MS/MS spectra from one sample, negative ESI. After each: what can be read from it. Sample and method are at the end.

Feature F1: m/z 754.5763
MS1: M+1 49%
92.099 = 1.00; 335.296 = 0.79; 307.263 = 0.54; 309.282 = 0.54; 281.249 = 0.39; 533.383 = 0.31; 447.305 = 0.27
The ion is C43H81NO7P-. It comes off at 207 s. Energy setting: 32.5.

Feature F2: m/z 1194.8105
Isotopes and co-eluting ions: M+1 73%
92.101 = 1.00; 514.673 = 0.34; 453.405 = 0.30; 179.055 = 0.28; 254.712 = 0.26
Best ion formula, uncertain: C62H116NO20-. Much of the strong signal is not assigned to this ion. It comes off at 207 s. Energy setting: 32.5.

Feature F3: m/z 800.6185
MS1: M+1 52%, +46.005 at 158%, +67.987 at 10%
281.249 = 1.00 C18H33O2-; 92.100 = 0.39; 253.217 = 0.33 C16H29O2-; 339.326 = 0.26 C22H43O2-; 485.953 = 0.12; 780.817 = 0.11; 292.157 = 0.10; 124.000 = 0.10; 72.081 = 0.09 C4H10N-
Likely formula C45H88NO8P ([M-H]-, ion C45H87NO8P-). Likely class: Glycerophospholipids. A better scan would help confirm this. It comes off at 216 s. Energy setting: 32.5.

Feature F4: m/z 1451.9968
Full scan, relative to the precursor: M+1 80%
279.233 = 1.00 C18H31O2-; 281.249 = 0.68 C18H33O2-; 152.995 = 0.54 C3H6O5P-; 415.225 = 0.33 C21H36O6P-; 697.486 = 0.16; 433.236 = 0.15 C21H38O7P-; 417.238 = 0.09; 253.217 = 0.07 C16H29O2-; 548.211 = 0.06; 178.865 = 0.06; 105.077 = 0.05
Best ion formula, uncertain: C81H145O17P2-. It comes off at 213 s. Energy setting: 32.5.

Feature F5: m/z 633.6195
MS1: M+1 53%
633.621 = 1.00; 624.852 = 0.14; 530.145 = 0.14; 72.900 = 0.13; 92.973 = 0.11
Likely inorganic or metal-containing ion. It comes off at 204 s. Energy setting: 32.5.

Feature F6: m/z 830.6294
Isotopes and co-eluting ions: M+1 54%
281.248 = 1.00 C18H33O2-; 92.099 = 0.17; 279.234 = 0.13; 59.012 = 0.09; 78.958 = 0.08; 274.317 = 0.07; 522.213 = 0.07; 151.956 = 0.07; 178.976 = 0.06 C4H4O6P-; 455.684 = 0.06; 386.454 = 0.06
Likely formula C44H86NO7P ([M+CH3COO]-, ion C46H89NO9P-). Likely class: Glycerophospholipids. A better scan would help confirm this. It comes off at 207 s. Energy setting: 32.5.

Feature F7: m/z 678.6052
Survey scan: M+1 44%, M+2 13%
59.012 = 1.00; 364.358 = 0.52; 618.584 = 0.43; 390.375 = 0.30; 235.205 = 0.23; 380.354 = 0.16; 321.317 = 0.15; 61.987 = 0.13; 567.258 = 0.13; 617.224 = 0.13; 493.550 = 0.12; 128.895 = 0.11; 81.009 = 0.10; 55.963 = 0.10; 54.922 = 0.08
The ion is C42H80NO5-. It comes off at 210 s. Energy setting: 32.5.

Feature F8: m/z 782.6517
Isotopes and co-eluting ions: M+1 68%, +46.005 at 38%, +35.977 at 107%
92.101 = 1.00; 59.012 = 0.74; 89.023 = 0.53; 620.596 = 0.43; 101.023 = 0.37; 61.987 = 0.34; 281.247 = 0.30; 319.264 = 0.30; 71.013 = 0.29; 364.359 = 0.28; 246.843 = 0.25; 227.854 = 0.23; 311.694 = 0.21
Best ion formula, uncertain: C46H88NO8-. Much of the strong signal is not assigned to this ion. It comes off at 208 s. Energy setting: 32.5.

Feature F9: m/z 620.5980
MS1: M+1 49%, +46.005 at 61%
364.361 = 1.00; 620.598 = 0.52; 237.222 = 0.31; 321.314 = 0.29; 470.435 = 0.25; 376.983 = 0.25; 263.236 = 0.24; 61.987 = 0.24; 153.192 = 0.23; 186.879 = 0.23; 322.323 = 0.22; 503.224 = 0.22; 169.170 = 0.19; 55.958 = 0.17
Best ion formula, uncertain: C40H78NO3-. It comes off at 213 s. Energy setting: 32.5.

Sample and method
Species: Homo sapiens
Instrument: Thermo Q Exactive Orbitrap
Extract: methanol
Strain: A375
Method: negative ion mode, C18 reversed phase
Material: melanoma cells
Sample: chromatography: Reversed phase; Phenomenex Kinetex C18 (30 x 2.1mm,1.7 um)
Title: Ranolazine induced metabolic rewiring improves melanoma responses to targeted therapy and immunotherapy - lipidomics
